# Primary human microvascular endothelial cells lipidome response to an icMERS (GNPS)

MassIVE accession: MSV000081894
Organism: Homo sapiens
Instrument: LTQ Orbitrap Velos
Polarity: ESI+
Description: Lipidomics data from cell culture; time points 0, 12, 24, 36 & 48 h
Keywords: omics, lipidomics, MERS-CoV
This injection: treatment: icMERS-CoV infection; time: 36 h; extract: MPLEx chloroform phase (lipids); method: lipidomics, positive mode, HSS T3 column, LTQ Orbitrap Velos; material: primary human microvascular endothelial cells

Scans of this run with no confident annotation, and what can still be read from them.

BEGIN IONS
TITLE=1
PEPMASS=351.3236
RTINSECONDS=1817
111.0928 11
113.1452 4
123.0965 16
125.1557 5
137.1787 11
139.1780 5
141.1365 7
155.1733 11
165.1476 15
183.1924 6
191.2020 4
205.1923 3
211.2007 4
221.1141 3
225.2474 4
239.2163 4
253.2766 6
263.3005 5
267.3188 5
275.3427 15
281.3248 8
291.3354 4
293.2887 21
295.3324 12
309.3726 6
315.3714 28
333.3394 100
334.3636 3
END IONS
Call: Ion formula C23H43O2+; adduct and structure open. This scan alone may not settle the call. Much of the strong signal is not assigned to this ion.

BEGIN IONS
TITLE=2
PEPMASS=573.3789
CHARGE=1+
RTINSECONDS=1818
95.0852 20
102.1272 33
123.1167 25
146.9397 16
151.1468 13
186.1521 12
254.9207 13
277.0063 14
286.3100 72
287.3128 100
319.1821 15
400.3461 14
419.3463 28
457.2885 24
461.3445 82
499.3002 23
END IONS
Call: Low-mass fragments fit 151.1468 C11H19+, 123.1167 C9H15+, 102.1272 C6H16N+, 95.0852 C7H11+.

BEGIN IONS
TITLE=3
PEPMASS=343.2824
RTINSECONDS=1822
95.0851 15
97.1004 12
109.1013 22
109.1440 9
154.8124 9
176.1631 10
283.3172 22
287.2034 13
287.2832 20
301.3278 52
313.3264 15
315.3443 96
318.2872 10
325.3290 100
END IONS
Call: Low-mass fragments fit 109.1013 C8H13+, 97.1004 C7H13+, 95.0851 C7H11+.
